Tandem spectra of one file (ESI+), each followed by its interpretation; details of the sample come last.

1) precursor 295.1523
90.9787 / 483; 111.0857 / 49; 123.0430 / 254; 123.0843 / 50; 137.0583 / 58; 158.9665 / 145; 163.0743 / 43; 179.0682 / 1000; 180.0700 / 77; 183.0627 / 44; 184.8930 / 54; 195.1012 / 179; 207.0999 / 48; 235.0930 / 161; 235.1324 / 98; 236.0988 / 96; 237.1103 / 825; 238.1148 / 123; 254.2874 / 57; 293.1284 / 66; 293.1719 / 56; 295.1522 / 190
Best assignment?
Ion formula probably C14H24NaO5+. RT = 12.1 min.
Assigned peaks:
- 90.9787 = C3NaO2+
- 163.0743 = C8H12NaO2+
- 179.0682 = C8H12NaO3+
- 195.1012 = C9H16NaO3+
- 207.0999 = C10H16NaO3+ (C4H8O2 lost)
- 235.1324 = C12H20NaO3+ (C2H4O2 lost)
- 295.1522 = C14H24NaO5+ (precursor)

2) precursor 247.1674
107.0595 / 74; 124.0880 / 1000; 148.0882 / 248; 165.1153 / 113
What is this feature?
Ion formula probably C12H19N6+. RT = 12.1 min.
Assigned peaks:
- 124.0880 = C6H10N3+
- 148.0882 = C8H10N3+ (C4H9N3 lost)
- 165.1153 = C8H13N4+ (C4H6N2 lost)

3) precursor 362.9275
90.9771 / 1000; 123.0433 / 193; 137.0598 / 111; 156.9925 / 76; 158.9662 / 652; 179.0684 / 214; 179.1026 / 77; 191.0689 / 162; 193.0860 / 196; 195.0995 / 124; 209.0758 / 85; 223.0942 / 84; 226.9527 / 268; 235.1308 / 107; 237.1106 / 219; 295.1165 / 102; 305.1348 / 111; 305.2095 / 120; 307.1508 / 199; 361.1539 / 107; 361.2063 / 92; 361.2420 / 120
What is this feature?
Reads as inorganic or metal-containing ion. A better scan would help confirm this. RT = 12.0 min

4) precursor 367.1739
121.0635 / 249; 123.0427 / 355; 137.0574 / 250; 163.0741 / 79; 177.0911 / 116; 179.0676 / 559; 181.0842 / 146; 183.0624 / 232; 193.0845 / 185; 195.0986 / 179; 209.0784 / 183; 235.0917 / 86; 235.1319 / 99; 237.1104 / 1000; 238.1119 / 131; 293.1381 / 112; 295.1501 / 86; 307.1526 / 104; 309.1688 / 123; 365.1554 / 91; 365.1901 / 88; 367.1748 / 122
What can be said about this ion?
Ion C17H28NaO7+, likely [M+Na]+ of C17H28O7; structure open. RT = 12.0 min.
Assigned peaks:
- 121.0635 = C6H10NaO+
- 163.0741 = C8H12NaO2+
- 181.0842 = C8H14NaO3+
- 193.0845 = C9H14NaO3+
- 235.1319 = C12H20NaO3+
- 293.1381 = C14H22NaO5+ (C3H6O2 lost)
- 307.1526 = C15H24NaO5+ (C2H4O2 lost)
- 309.1688 = C15H26NaO5+ (C2H2O2 lost)
- 367.1748 = C17H28NaO7+ (precursor)

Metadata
Organism or sample type: Ceratotherium simum simum
Mass spectrometer: maXis
Study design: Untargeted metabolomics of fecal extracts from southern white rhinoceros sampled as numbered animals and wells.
This injection: extract: methanol; material: feces; method: C18 RP-UHPLC, positive mode, Bruker maXis Impact
Project: SD Zoo - TheWilds - Maxis
Keywords: Rhino, fecal
